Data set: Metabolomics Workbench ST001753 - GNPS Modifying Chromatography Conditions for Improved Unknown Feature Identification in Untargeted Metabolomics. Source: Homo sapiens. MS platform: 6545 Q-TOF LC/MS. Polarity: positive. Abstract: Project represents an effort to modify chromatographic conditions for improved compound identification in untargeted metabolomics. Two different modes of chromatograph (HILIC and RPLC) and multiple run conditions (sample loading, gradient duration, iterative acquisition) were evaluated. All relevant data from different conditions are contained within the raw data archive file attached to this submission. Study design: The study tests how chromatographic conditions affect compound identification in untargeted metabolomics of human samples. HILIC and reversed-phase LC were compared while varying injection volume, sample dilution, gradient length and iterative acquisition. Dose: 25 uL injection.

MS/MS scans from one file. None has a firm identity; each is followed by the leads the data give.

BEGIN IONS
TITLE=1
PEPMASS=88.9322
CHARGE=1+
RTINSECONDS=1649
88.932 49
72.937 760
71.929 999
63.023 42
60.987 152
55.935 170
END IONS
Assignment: Likely inorganic or metal-containing ion.

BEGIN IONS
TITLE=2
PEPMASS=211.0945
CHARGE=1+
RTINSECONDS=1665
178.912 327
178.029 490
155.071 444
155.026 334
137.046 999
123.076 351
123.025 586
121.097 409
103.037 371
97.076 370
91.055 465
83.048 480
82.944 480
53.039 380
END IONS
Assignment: Low-mass fragments fit 137.046 C5H5N4O+, 121.097 C4H13N2O2+.

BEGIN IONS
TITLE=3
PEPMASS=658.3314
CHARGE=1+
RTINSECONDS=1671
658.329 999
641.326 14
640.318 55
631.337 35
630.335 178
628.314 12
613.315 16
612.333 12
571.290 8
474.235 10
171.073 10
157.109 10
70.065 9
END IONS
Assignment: Mass differences fit H2O to 640.318, CO to 630.335. Low-mass fragments fit 70.065 C4H8N+.

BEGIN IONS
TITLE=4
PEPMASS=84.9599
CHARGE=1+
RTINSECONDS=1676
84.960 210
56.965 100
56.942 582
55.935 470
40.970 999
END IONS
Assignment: Likely inorganic or metal-containing ion.

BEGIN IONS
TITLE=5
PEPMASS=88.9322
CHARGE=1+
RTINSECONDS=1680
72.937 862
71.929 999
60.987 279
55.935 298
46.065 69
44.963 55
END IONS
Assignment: Likely inorganic or metal-containing ion.

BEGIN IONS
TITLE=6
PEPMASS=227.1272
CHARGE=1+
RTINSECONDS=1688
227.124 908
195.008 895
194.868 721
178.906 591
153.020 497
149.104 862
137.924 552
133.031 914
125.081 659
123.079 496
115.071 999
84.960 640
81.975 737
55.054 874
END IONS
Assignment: Unknown.

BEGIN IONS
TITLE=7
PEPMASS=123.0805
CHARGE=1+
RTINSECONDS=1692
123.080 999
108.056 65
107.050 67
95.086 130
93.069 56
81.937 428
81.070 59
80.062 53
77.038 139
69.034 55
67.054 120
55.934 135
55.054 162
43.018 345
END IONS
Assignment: Likely formula C8H10O ([M+H]+, ion C8H11O+).
Peak assignments: m/z 43.018 C2H3O+; m/z 55.054 C4H7+; m/z 67.054 C5H7+; m/z 69.034 C4H5O+; m/z 77.038 C6H5+; m/z 81.070 C6H9+; m/z 93.069 C7H9+; m/z 95.086 C7H11+; m/z 107.050 C7H7O+; m/z 123.080 C8H11O+ (precursor)

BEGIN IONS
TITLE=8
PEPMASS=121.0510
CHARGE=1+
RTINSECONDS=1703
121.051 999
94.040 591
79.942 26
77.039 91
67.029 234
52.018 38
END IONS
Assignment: [M+H]+ of C5H4N4, probably Purine, c1ncc2nc[nH]c2n1.
Possible structures for C5H4N4 [M+H]+ (probability): Purine, c1ncc2nc[nH]c2n1 (0.85); something else (0.15)
Peak assignments: m/z 52.018 C3H2N+; m/z 67.029 C3H3N2+; m/z 94.040 C4H4N3+; m/z 121.051 C5H5N4+ (precursor)

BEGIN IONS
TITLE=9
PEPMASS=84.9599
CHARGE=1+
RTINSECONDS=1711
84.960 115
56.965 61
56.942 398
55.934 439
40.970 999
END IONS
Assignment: Likely inorganic or metal-containing ion.

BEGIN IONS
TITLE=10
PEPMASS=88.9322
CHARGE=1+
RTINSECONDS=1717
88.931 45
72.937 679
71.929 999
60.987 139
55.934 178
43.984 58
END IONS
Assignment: Likely inorganic or metal-containing ion.

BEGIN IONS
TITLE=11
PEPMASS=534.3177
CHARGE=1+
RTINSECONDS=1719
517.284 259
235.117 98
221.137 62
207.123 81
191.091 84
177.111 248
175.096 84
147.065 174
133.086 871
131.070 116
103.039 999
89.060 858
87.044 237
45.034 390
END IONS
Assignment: Low-mass fragments fit 147.065 C6H11O4+, 133.086 C6H13O3+, 131.070 C6H11O3+, 103.039 C4H7O3+, 89.060 C4H9O2+, 87.044 C4H7O2+, 45.034 C2H5O+. Often a marker: 133.086 (polyethylene glycol unit), 89.060 (polyethylene glycol unit); isomers are possible. Ranked ion formulas (unconfirmed): C28H44N3O7+ (score 0.27, explains 94%).

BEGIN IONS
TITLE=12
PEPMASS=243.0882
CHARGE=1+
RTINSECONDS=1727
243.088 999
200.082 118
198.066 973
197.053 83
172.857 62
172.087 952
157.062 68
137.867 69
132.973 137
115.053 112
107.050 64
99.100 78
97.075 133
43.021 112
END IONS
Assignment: Tentatively lumichrome, Cc1cc2nc3[nH]c(=O)[nH]c(=O)c3nc2cc1C (C12H10N4O2, [M+H]+). Likely class: Pteridines and derivatives.
Possible structures for C12H10N4O2 [M+H]+ (probability): lumichrome, Cc1cc2nc3[nH]c(=O)[nH]c(=O)c3nc2cc1C (0.58); 9,10-dimethylbenzo[g]pteridine-2,4-dione, Cc1cccc2nc3c(=O)[nH]c(=O)nc-3n(C)c12 (0.05); something else (0.37)
Peak assignments: m/z 172.087 C10H10N3+; m/z 198.066 C11H8N3O+; m/z 200.082 C11H10N3O+; m/z 243.088 C12H11N4O2+ (precursor)

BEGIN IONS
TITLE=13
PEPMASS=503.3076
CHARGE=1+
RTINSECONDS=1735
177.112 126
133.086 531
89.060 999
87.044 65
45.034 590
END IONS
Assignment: [M+H]+ of C22H46O12, probably undecaethylene glycol, OCCOCCOCCOCCOCCOCCOCCOCCOCCOCCOCCO. Likely class: Organooxygen compounds.
Possible structures for C22H46O12 [M+H]+ (probability): undecaethylene glycol, OCCOCCOCCOCCOCCOCCOCCOCCOCCOCCOCCO (0.79); something else (0.21)
Peak assignments: m/z 45.034 C2H5O+; m/z 87.044 C4H7O2+; m/z 89.060 C4H9O2+; m/z 133.086 C6H13O3+; m/z 177.112 C8H17O4+

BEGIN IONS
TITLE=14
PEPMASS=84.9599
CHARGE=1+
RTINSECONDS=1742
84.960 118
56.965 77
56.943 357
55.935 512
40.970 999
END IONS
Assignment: Likely inorganic or metal-containing ion.

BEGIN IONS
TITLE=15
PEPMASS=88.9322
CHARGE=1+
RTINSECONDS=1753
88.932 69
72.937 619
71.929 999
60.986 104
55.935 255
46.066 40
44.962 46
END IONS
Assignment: Likely inorganic or metal-containing ion.

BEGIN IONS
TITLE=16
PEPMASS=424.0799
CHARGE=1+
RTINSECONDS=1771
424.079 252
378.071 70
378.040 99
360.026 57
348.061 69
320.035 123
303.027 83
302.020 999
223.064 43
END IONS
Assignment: Tentatively CCOC(=O)c1c(COCC(=O)O)nc(CO)c(C(=O)O)c1-c1ccccc1Cl or a related isomer (C19H18ClNO8, [M+H]+). Likely class: Benzene and substituted derivatives.
Possible structures for C19H18ClNO8 [M+H]+ (probability): CCOC(=O)c1c(COCC(=O)O)nc(CO)c(C(=O)O)c1-c1ccccc1Cl (0.27); CCOC(=O)c1c(COCC(=O)O)nc(C)c(C(=O)O)c1-c1c(O)cccc1Cl (in silico) (0.04); something else (0.69)
Peak assignments: m/z 302.020 C15H9ClNO4+; m/z 360.026 C17H11ClNO6+; m/z 424.079 C19H19ClNO8+ (precursor)

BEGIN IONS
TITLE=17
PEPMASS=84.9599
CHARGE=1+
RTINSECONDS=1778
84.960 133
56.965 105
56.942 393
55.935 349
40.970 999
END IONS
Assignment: Likely inorganic or metal-containing ion.

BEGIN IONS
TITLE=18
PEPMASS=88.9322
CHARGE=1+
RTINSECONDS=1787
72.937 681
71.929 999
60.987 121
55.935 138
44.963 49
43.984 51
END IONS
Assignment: Likely inorganic or metal-containing ion.

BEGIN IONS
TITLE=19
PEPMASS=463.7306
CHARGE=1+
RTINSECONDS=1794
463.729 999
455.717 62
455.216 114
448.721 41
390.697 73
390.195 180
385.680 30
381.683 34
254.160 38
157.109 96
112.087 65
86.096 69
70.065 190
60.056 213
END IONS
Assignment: Low-mass fragments fit 157.109 C6H13N4O+, 112.087 C5H10N3+, 86.096 C5H12N+, 70.065 C4H8N+. Often a marker: 86.096 (leucine or isoleucine immonium), 70.065 (proline immonium); isomers are possible.

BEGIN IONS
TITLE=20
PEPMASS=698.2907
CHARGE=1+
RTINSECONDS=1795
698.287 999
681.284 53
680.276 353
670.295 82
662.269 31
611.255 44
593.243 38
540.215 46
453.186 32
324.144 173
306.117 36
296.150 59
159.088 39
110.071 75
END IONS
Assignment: Likely formula C31H39N9O10 ([M+H]+, ion C31H40N9O10+). Likely class: Carboxylic acids and derivatives.
Possible structures for C31H39N9O10 [M+H]+ (probability): CC1NC(=O)C(CO)NC(=O)C(Cc2cnc[nH]2)NC(=O)C(Cc2c[nH]c3ccccc23)NC(=O)C(CCC(=O)O)NC(=O)C(CO)NC1=O (in silico) (0.05); CC1NC(=O)C(CO)NC(=O)C(CCC(=O)O)NC(=O)C(Cc2c[nH]c3ccccc23)NC(=O)C(Cc2cnc[nH]2)NC(=O)C(CO)NC1=O (in silico) (0.05); something else (0.90)
Peak assignments: m/z 110.071 C5H8N3+; m/z 306.117 C12H20NO8+; m/z 324.144 C16H22NO6+; m/z 540.215 C20H30N9O9+; m/z 593.243 C25H35N7O10+•; m/z 611.255 C28H35N8O8+; m/z 662.269 C31H36N9O8+; m/z 670.295 C30H40N9O9+; m/z 680.276 C31H38N9O9+; m/z 681.284 C31H39N9O9+•; m/z 698.287 C31H40N9O10+ (precursor)

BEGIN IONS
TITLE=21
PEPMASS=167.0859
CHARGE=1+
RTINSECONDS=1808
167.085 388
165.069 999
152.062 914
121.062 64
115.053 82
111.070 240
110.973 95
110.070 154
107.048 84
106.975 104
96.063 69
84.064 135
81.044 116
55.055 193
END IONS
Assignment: Ion formula C13H11+; adduct and structure open.

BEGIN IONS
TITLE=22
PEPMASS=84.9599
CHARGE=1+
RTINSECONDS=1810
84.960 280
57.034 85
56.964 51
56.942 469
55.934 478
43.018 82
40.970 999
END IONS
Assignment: Likely inorganic or metal-containing ion.

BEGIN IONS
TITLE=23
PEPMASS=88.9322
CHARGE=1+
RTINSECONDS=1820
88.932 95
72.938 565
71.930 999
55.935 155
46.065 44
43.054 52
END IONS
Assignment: Likely inorganic or metal-containing ion.

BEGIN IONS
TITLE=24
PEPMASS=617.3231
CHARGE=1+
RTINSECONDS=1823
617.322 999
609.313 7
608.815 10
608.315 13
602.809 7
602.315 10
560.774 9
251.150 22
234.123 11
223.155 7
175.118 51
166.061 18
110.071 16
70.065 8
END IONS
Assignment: Low-mass fragments fit 110.071 C5H8N3+, 70.065 C4H8N+. Often a marker: 110.071 (histidine immonium), 70.065 (proline immonium); isomers are possible.

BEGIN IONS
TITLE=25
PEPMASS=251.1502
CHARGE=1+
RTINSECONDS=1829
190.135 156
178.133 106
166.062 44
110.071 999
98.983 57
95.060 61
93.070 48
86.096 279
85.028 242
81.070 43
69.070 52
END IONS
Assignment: Likely formula C12H18N4O2 ([M+H]+, ion C12H19N4O2+). Likely class: Carboxylic acids and derivatives.
Possible structures (probability): Cyclo(histidyl-leucyl), CC(C)CC1NC(=O)C(Cc2cnc[nH]2)NC1=O as [M+H]+ (0.12); Histidinyl-Leucine, CC(C)CC(NC(=O)C(N)Cc1c[nH]cn1)C(=O)O as [M+H-H2O]+ (0.04); CCC(C)C1NC(=O)C(Cc2cnc[nH]2)NC1=O as [M+H]+ (in silico) (0.04); something else (0.80)
Peak assignments: m/z 69.070 C5H9+; m/z 81.070 C6H9+; m/z 85.028 C4H5O2+; m/z 86.096 C5H12N+; m/z 93.070 C7H9+; m/z 95.060 C5H7N2+; m/z 110.071 C5H8N3+; m/z 166.062 C7H8N3O2+; m/z 190.135 C11H16N3+

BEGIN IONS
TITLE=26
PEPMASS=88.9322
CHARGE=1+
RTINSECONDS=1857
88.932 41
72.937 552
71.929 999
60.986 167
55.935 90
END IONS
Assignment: Likely inorganic or metal-containing ion.

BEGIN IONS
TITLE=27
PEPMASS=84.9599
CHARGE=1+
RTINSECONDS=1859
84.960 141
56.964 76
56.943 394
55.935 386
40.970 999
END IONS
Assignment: Likely inorganic or metal-containing ion.

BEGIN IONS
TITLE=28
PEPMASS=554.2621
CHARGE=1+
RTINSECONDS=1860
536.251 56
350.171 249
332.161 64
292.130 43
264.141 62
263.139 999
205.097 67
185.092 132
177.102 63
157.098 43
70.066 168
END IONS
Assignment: Likely NCC(=O)NC(Cc1ccccc1)C(=O)NC(CO)C(=O)N1CCCC1C(=O)NC(Cc1ccccc1)C(=O)O or a close isomer (C28H35N5O7, [M+H]+). Likely class: Polypeptides.
Possible structures for C28H35N5O7 [M+H]+ (probability): NCC(=O)NC(Cc1ccccc1)C(=O)NC(CO)C(=O)N1CCCC1C(=O)NC(Cc1ccccc1)C(=O)O (0.77); something else (0.23)
Peak assignments: m/z 70.066 C4H8N+; m/z 157.098 C7H13N2O2+; m/z 177.102 C10H13N2O+; m/z 185.092 C8H13N2O3+; m/z 205.097 C11H13N2O2+; m/z 263.139 C14H19N2O3+; m/z 292.130 C14H18N3O4+; m/z 332.161 C17H22N3O4+; m/z 350.171 C17H24N3O5+; m/z 536.251 C28H34N5O6+

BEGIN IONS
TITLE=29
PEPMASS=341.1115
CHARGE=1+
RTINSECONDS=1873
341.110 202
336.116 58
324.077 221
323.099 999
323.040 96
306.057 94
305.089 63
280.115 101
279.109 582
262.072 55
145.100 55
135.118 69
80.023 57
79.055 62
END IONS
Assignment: Mass differences fit H2O to 323.099. Ranked ion formulas (unconfirmed): C16H18N2NaO5+ (score 0.10, explains 46%).
